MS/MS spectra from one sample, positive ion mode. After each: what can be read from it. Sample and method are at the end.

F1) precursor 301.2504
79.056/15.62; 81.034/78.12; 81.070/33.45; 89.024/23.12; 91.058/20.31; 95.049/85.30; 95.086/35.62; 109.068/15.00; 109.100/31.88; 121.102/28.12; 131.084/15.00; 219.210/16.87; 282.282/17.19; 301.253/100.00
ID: Low-mass fragments fit 95.049 C6H7O+, 81.070 C6H9+, 81.034 C5H5O+. Formula: undetermined. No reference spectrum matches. tR 7.1 min.

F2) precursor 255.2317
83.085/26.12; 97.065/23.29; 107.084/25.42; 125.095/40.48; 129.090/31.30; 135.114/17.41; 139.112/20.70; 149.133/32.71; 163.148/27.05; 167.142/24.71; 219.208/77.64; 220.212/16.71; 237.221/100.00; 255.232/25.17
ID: Ion formula C16H31O2+; adduct and structure open. tR 7.1 min.

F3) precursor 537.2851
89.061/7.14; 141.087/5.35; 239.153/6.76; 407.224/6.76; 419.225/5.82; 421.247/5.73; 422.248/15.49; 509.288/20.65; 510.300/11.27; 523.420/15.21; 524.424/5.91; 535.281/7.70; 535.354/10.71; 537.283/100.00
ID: Ion formula probably C33H37N4O3+. A better scan would help confirm this. tR 7.1 min.

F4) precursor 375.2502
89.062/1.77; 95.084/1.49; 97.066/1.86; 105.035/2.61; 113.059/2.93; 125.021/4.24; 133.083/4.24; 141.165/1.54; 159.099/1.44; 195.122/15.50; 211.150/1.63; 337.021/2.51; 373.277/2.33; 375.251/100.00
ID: Ion formula probably C21H36NaO4+. Another ion of the same compound would help confirm this. tR 7.0 min.

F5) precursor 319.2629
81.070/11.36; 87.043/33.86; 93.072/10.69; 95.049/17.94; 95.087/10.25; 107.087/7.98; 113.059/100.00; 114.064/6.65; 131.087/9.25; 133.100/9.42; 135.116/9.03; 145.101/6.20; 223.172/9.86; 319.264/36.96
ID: Ion formula C21H35O2+; adduct and structure open. A better scan would help confirm this. (p = 0.97). tR 7.1 min.
Peak formulas, by exact mass: 81.070 = C6H9+ | 87.043 = C4H7O2+ | 95.049 = C6H7O+ | 113.059 = C6H9O2+ | 135.116 = C10H15+ | 145.101 = C11H13+ | 319.264 = precursor
Chance of each structure for C21H34O2 [M+H]+: 3alpha-hydroxy-5alpha-pregnan-20-one, CC(=O)C1CCC2C3CCC4CC(O)CCC4(C)C3CCC12C (29%) | 5alpha-pregnan-20beta-ol-3-one, CC(O)C1CCC2C3CCC4CC(=O)CCC4(C)C3CCC12C (8%) | CC1CC(=O)CC2CCC3C(CCC4(C)C3CCC4(C)O)C12C (7%) | something else (56%)

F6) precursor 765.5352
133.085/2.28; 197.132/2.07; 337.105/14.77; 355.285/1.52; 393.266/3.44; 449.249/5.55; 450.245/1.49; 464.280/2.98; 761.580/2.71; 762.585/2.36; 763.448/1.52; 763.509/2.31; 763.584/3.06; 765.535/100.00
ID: Ion formula probably C38H78NaO13+. Another ion of the same compound would help confirm this. tR 6.9 min.

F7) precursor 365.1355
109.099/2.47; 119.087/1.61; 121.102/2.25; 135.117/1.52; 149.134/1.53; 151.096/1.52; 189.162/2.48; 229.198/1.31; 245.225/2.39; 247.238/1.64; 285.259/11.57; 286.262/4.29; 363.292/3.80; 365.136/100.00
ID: Ion formula probably C20H22NaO5+. tR 6.9 min.

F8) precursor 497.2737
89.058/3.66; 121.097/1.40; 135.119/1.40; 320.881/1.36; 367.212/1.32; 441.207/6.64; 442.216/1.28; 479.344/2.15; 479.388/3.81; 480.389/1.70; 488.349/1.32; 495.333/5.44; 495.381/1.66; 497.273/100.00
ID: Ion formula probably C24H42NaO9+. Another ion of the same compound would help confirm this. tR 6.9 min.

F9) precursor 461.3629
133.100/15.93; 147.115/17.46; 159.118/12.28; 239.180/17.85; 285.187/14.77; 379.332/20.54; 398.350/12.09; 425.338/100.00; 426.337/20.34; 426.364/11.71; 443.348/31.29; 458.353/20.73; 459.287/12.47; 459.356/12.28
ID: Ion formula probably C29H49O4+. tR 7.1 min.

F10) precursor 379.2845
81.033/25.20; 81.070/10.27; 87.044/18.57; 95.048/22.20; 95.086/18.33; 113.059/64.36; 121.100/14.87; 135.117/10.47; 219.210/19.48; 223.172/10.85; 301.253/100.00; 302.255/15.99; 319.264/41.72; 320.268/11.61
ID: Ion formula C23H39O4+; adduct and structure open. (p = 1.00). tR 7.1 min.
Peak formulas, by exact mass: 81.033 = C5H5O+ | 81.070 = C6H9+ | 87.044 = C4H7O2+ | 95.048 = C6H7O+ | 95.086 = C7H11+ | 113.059 = C6H9O2+ | 121.100 = C9H13+ | 135.117 = C10H15+ | 219.210 = C16H27+

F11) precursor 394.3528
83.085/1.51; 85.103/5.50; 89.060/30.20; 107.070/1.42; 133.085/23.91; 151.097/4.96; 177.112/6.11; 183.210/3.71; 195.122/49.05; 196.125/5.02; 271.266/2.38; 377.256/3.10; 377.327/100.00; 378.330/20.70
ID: Likely formula C21H44O5 ([M+NH4]+, ion C21H48NO5+). tR 6.8 min.

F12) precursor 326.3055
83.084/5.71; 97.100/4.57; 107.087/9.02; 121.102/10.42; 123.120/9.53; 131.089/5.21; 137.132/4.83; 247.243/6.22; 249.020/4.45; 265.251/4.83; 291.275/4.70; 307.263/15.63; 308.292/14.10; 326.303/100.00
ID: Ion formula C20H40NO2+; adduct and structure open. tR 6.9 min.

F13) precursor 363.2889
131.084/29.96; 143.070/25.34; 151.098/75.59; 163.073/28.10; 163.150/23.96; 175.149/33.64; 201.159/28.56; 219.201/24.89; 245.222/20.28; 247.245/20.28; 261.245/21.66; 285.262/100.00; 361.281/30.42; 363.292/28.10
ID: Ion formula probably C23H39O3+. A better scan would help confirm this. Much of the strong signal is not assigned to this ion. tR 6.9 min.

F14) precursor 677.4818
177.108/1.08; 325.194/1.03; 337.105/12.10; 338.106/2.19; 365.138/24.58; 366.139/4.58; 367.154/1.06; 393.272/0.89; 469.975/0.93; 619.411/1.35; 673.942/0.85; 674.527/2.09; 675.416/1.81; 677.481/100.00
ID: Ion formula probably C34H70NaO11+. Another ion of the same compound would help confirm this. tR 6.9 min.

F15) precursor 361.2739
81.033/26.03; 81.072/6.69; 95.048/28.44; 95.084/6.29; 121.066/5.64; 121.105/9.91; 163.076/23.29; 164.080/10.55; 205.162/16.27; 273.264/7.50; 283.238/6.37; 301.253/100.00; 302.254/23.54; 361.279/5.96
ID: Ion formula C23H37O3+; adduct and structure open. A better scan would help confirm this. tR 7.1 min.

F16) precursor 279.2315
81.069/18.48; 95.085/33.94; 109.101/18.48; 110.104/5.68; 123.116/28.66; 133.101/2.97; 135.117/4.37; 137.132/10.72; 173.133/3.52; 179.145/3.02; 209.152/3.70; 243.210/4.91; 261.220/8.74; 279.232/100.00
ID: Ion formula C18H31O2+; adduct and structure open. Class: Fatty Acyls. (p = 1.00). tR 6.8 min.
Peak formulas, by exact mass: 81.069 = C6H9+ | 95.085 = C7H11+ | 109.101 = C8H13+ | 123.116 = C9H15+ | 133.101 = C10H13+ | 135.117 = C10H15+ | 137.132 = C10H17+ | 243.210 = C18H27+ | 279.232 = precursor

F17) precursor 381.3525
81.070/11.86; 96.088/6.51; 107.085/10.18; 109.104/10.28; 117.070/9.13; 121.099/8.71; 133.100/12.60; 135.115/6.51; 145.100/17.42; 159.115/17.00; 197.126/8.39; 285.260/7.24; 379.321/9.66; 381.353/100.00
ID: Ion formula C28H45+; adduct and structure open. A better scan would help confirm this. tR 6.8 min.

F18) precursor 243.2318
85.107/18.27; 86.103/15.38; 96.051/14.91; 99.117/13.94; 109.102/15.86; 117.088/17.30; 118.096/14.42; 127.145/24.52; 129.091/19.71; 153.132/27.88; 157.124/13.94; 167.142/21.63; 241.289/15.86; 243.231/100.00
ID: Likely formula C15H30O2 ([M+H]+, ion C15H31O2+). tR 7.1 min.

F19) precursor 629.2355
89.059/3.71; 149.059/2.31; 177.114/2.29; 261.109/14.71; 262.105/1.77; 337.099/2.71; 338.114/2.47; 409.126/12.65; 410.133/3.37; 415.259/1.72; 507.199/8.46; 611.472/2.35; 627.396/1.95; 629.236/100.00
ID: Ion formula probably C34H38NaO10+. (p = 0.65). tR 6.9 min.
Peak formulas, by exact mass: 149.059 = C9H9O2+ | 261.109 = C13H18NaO4+ | 338.114 = C20H18O5+• | 409.126 = C21H22NaO7+ | 410.133 = C21H23NaO7+• | 629.236 = precursor

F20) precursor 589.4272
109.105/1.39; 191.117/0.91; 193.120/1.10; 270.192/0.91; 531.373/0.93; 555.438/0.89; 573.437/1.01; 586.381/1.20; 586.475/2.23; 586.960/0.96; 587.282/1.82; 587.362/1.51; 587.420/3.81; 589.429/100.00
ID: Neutral losses: H2S to 555.438. Formula: undetermined. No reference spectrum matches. tR 6.9 min.

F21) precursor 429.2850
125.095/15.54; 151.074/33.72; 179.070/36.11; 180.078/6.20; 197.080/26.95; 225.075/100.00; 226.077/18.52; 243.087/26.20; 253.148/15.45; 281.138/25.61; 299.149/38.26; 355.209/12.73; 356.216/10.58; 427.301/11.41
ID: Likely formula C23H40O7 ([M+H]+, ion C23H41O7+). A better scan would help confirm this. (p = 0.89). tR 7.0 min.
Peak formulas, by exact mass: 125.095 = C8H13O+ | 151.074 = C9H11O2+ | 179.070 = C10H11O3+ | 197.080 = C10H13O4+ | 225.075 = C11H13O5+ | 299.149 = C15H23O6+

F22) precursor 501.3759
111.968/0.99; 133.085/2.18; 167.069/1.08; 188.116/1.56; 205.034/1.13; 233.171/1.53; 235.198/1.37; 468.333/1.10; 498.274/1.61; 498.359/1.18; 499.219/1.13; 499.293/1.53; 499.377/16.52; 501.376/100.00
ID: Ion formula probably C26H54NaO7+. Another ion of the same compound would help confirm this. tR 6.9 min.

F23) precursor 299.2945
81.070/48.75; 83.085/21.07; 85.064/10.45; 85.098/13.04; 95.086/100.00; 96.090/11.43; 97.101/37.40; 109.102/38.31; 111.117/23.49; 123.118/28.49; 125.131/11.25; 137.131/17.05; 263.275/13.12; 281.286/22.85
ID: Ion formula C19H39O2+; adduct and structure open. A better scan would help confirm this. (p = 0.92). tR 6.9 min.
Peak formulas, by exact mass: 81.070 = C6H9+ | 83.085 = C6H11+ | 85.064 = C5H9O+ | 95.086 = C7H11+ | 97.101 = C7H13+ | 109.102 = C8H13+ | 111.117 = C8H15+ | 123.118 = C9H15+ | 125.131 = C9H17+

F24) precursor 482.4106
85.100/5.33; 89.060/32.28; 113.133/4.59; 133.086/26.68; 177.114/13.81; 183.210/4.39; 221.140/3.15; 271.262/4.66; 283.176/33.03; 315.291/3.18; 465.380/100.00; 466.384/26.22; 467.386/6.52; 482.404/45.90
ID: Low-mass fragments fit 133.086 C6H13O3+, 89.060 C4H9O2+. Commonly read as 133.086 (polyethylene glycol unit), 89.060 (polyethylene glycol unit), though other structures fit. Formula: undetermined. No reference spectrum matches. tR 6.8 min.

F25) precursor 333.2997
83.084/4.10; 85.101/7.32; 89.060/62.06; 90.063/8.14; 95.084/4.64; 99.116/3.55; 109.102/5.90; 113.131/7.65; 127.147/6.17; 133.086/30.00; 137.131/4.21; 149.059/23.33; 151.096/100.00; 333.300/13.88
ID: [M+H]+ of C19H40O4; a weak lead is 2-[2-(2-tridecoxyethoxy)ethoxy]ethanol, CCCCCCCCCCCCCOCCOCCOCCO or something close to it. (p = 0.51). tR 6.8 min.
Peak formulas, by exact mass: 83.084 = C6H11+ | 85.101 = C6H13+ | 95.084 = C7H11+ | 151.096 = C6H15O4+ | 333.300 = precursor
Chance of each structure for C19H40O4 [M+H]+: 2-[2-(2-tridecoxyethoxy)ethoxy]ethanol, CCCCCCCCCCCCCOCCOCCOCCO (41%) | something else (59%)

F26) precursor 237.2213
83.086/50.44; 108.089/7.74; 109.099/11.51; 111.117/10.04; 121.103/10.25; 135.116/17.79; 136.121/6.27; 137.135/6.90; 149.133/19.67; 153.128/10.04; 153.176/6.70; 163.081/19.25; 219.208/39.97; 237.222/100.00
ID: Likely formula C16H28O ([M+H]+, ion C16H29O+). tR 7.0 min.

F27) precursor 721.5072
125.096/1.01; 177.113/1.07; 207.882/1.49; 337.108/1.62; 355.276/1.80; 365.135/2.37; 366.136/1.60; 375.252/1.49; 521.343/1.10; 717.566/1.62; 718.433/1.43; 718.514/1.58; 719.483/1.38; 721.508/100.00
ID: Ion formula probably C36H74NaO12+. Another ion of the same compound would help confirm this. tR 6.9 min.

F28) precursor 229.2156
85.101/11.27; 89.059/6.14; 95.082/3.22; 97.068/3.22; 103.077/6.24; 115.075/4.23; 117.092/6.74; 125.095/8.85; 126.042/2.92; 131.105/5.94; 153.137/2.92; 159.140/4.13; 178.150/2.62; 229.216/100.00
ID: Ion formula probably C14H29O2+. tR 6.9 min.

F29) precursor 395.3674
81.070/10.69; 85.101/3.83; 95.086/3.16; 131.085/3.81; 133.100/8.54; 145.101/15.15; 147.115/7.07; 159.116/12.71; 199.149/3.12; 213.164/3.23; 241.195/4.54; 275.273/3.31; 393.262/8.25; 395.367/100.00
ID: Ion formula probably C29H47+. Class: Steroids and steroid derivatives. (p = 0.88). tR 7.0 min.
Peak formulas, by exact mass: 81.070 = C6H9+ | 85.101 = C6H13+ | 95.086 = C7H11+ | 131.085 = C10H11+ | 133.100 = C10H13+ | 145.101 = C11H13+ | 159.116 = C12H15+ | 199.149 = C15H19+ | 213.164 = C16H21+ | 241.195 = C18H25+ | 275.273 = C20H35+ | 395.367 = precursor
Chance of each structure: Ikshusterol, CCC(CCC(C)C1CCC2C3C(O)C=C4CC(O)CCC4(C)C3CCC12C)C(C)C as [M+H-2H2O]+ (19%) | Stigmast-4-ene-3,6-diol, CCC(CCC(C)C1CCC2C3CC(O)C4=CC(O)CCC4(C)C3CCC12C)C(C)C as [M+H-2H2O]+ (4%) | CCC(CCC(C)C1CCC2C3C=CC4=CC=CCC4(C)C3CCC12C)C(C)C as [M+H]+ (4%) | something else (73%)

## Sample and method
Organism: Homo sapiens
Acquired on: maXis
Study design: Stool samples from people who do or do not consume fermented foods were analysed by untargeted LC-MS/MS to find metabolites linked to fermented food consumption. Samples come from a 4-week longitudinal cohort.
Material: feces
Project: Danone fermentation study
